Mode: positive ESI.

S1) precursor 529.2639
86.095:5[C5H12N+] 102.059:4 116.071:4 120.080:4 130.044:5 130.064:45[C9H8N+] 131.068:6 141.067:4 156.082:4 218.116:4 226.117:4 227.077:6[C8H11N4O4+] 227.117:78[C14H15N2O+] 228.117:11[C6H18N3O6+] 229.156:32 230.158:6 245.136:6 255.112:100[C15H15N2O2+] 256.114:15 267.182:4 283.109:38 284.110:14 285.124:5[C16H17N2O3+] 368.144:4 376.214:4 379.180:5[C26H23N2O+] 380.159:9[C21H22N3O4+] 527.284:5
Annotation: Tentative composition C27H37N4O7+. Another ion of the same compound would help confirm this. tR 3.0 min.

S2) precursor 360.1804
97.068:12 140.061:14 141.071:35[C11H9+] 152.066:13 156.082:48[C11H10N+] 158.090:14 168.080:41[C12H10N+] 169.066:18 170.095:21[C12H12N+] 180.084:16 182.089:14 194.095:14[C14H12N+] 209.090:18 210.083:16 214.083:25 230.106:18 236.145:15[C17H18N+] 254.152:12[C17H20NO+] 258.153:25 270.148:52[C17H20NO2+] 282.150:41[C18H20NO2+] 300.128:29 300.157:43[C18H22NO3+] 309.072:13 314.172:31[C19H24NO3+] 342.167:17[C20H24NO4+] 358.181:17 360.177:100[C20H26NO5+ (precursor)]
Annotation: Tentative composition C20H26NO5+. tR 3.2 min.

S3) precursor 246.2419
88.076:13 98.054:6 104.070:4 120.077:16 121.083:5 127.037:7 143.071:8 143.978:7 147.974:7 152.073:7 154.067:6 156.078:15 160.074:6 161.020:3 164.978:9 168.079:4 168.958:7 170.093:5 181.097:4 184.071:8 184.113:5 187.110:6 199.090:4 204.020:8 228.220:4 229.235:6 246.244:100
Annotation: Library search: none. Formula: undetermined. By mass alone: 104.070 C4H10NO2+, 88.076 C4H10NO+. tR 3.1 min.

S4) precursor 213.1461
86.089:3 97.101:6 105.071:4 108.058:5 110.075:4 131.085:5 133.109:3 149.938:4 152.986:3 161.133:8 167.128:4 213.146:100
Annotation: Ion formula C10H22NaO3+; adduct and structure open. Another ion of the same compound would help confirm this. tR 3.2 min.

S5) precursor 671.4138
120.081:10[C8H10N+] 126.055:4 171.149:3 217.134:15[C13H17N2O+] 245.129:9[C14H17N2O2+] 279.170:9[C15H23N2O3+] 376.224:7 473.277:100[C25H37N4O5+] 474.280:27 475.282:3 671.416:6[C35H55N6O7+ (precursor)]
Annotation: Tentatively CC(C)CC(NC(=O)C(Cc1ccccc1)NC(=O)C1CCCN1C(=O)C1CCCN1C(=O)C(NC(=O)C(N)C(C)C)C(C)C)C(=O)O or a related isomer (C35H54N6O7, [M+H]+). Class: Polypeptides. tR 2.8 min.
Chance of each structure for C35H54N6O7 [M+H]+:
- CC(C)CC(NC(=O)C(Cc1ccccc1)NC(=O)C1CCCN1C(=O)C1CCCN1C(=O)C(NC(=O)C(N)C(C)C)C(C)C)C(=O)O 0.58
- CCC(C)C(NC(=O)C(Cc1ccccc1)NC(=O)C1CCCN1C(=O)C1CCCN1C(=O)C(NC(=O)C(N)C(C)C)C(C)C)C(=O)O (in silico) 0.05
- none of these 0.37

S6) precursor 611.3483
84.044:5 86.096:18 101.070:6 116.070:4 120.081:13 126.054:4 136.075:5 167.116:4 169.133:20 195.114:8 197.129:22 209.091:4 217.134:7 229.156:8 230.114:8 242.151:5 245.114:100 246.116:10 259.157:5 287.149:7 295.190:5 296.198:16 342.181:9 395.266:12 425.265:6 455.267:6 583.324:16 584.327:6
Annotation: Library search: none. Formula: undetermined. By mass alone: 120.081 C8H10N+, 101.070 C4H9N2O+, 86.096 C5H12N+. Often a marker: 86.096 (leucine or isoleucine immonium); isomers are possible. tR 2.8 min.

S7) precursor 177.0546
88.019:9 120.957:6 121.030:20[C7H5O2+] 148.999:6 149.023:100[C8H5O3+] 149.113:5 150.029:8 151.121:8 153.041:8 158.064:5 159.083:6 165.078:6 167.032:6 172.948:4
Annotation: [M+H-H2O]+ of C10H10O4; best candidate, uncertain: Monoethyl phthalate, CCOC(=O)c1ccccc1C(=O)O. Class: Benzene and substituted derivatives. A better scan would help confirm this. tR 3.6 min.
Chance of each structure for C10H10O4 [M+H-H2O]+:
- Monoethyl phthalate, CCOC(=O)c1ccccc1C(=O)O 0.56
- none of these 0.44

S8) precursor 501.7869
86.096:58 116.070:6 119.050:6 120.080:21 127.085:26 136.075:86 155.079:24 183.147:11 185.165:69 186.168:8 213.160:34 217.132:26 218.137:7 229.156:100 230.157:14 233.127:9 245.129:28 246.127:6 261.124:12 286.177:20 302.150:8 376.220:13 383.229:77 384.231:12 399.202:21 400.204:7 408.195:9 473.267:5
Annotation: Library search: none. Formula: undetermined. By mass alone: 116.070 C5H10NO2+, 86.096 C5H12N+. Often a marker: 86.096 (leucine or isoleucine immonium); isomers are possible. tR 2.9 min.

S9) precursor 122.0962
103.038:4 103.053:7 105.070:100[C8H9+] 106.070:6 120.007:3 122.096:15[C8H12N+ (precursor)]
Annotation: Ion formula C8H12N+; adduct and structure open. Class: Benzene and substituted derivatives. A better scan would help confirm this. tR 3.3 min.

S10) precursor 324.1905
86.096:2[C5H12N+] 97.077:2[C5H9N2+] 109.074:1 110.081:2 121.073:3 124.095:1 134.097:2[C9H12N+] 137.070:14[C7H9N2O+] 138.076:4[C4H12NO4+] 150.079:6 151.084:6 151.122:12[C9H15N2+] 152.124:2 162.091:2[C10H12NO+] 164.095:2 167.112:4 178.075:2 179.117:35[C10H15N2O+] 180.122:3 194.126:3 207.111:20[C11H15N2O2+] 208.114:1 209.109:2 273.113:2 278.169:1 280.151:1 322.150:2 324.189:100[C16H26N3O4+ (precursor)]
Annotation: C16H26N3O4+; most likely C16H25N3O4 as [M+H]+. No structure assigned. Class: Carboxylic acids and derivatives. tR 3.0 min.

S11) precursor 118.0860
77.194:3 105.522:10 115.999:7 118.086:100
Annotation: Tentative composition C5H12NO2+. A better scan would help confirm this. tR 3.1 min.

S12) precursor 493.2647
124.075:6[C7H10NO+] 138.055:4 152.073:4 194.116:67[C11H16NO2+] 195.121:8 215.140:12[C10H19N2O3+] 223.143:46[C12H19N2O2+] 224.147:6 229.153:6[C11H21N2O3+] 251.136:6 252.141:4 269.152:15[C18H21O2+] 279.133:100[C14H19N2O4+] 280.136:11 348.191:23[C18H26N3O4+] 349.194:8 376.187:29[C19H26N3O5+] 377.193:5 447.257:14[C23H35N4O5+] 475.254:5[C24H35N4O6+] 493.267:29[C24H37N4O7+ (precursor)]
Annotation: C24H37N4O7+; most likely C24H36N4O7 as [M+H]+. No structure assigned. tR 3.1 min.

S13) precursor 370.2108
86.095:16[C5H12N+] 123.102:5 141.840:6 160.049:11[C8H6N3O+] 164.079:5 178.062:66 179.051:7 183.109:6 183.148:31[C10H19N2O+] 188.033:6[C10H6NO3+] 205.972:7 206.056:37[C9H8N3O3+] 211.146:10 217.080:7 229.153:93[C11H21N2O3+] 230.154:8 249.088:6 254.936:6 273.134:100 274.138:7 287.970:6 301.131:80 302.136:26 305.052:6 324.088:6 339.774:7 361.899:6 368.186:6
Annotation: Tentative composition C21H28N3O3+. Another ion of the same compound would help confirm this. tR 3.4 min.

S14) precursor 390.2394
86.096:5[C5H12N+] 105.070:6[C8H9+] 106.072:3 117.067:6 120.081:17[C8H10N+] 130.062:10[C4H8N3O2+] 132.080:30[C9H10N+] 133.085:4 171.117:4[C13H15+] 188.102:4 188.144:75[C13H18N+] 189.148:9 217.175:3 231.149:8[C14H19N2O+] 245.165:21[C15H21N2O+] 246.165:3 273.160:33[C16H21N2O2+] 274.157:7 275.165:3 277.156:100 278.157:17 279.158:4 390.240:46[C21H32N3O4+ (precursor)]
Annotation: Tentative composition C21H32N3O4+. tR 3.1 min.

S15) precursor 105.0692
79.055:11[C6H7+] 95.044:3 105.069:100[C8H9+ (precursor)]
Annotation: Ion formula C8H9+; adduct and structure open. A better scan would help confirm this. tR 3.5 min.

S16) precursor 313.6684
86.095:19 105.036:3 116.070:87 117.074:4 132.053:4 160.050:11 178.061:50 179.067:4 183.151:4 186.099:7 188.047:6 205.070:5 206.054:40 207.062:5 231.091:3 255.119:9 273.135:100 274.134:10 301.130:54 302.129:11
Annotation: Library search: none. Formula: undetermined. By mass alone: 86.095 C5H12N+. Often a marker: 86.095 (leucine or isoleucine immonium); isomers are possible. tR 3.1 min.

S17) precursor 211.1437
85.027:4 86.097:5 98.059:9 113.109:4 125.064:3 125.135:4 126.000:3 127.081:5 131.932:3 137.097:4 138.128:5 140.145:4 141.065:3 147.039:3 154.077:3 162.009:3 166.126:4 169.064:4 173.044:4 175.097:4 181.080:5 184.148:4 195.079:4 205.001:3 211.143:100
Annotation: Tentative composition C11H19N2O2+. tR 3.3 min.

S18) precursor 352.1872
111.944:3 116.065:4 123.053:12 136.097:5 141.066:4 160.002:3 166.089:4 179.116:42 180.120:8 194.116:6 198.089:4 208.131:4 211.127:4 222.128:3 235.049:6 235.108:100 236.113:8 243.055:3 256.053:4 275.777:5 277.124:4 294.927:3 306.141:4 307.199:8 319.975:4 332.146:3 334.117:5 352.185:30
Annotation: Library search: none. Formula candidates: C17H26N3O5+, score 0.12. tR 3.2 min.

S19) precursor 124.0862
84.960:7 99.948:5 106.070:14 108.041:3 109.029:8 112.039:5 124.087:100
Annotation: Tentative composition C6H10N3+. A better scan would help confirm this. tR 3.2 min.

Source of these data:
Species named by the depositors: Escherichia coli
Instrument: maXis 4G
Preparation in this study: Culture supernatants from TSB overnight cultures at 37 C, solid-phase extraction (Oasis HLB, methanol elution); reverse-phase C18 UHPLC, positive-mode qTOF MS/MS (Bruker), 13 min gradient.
Material: culture supernatant
Medium: tryptic soy broth
Extract: solid-phase extraction, methanol eluate
Dataset: AMG Bloom Attack
Tags: bacteria, cultures, bloom
Accession: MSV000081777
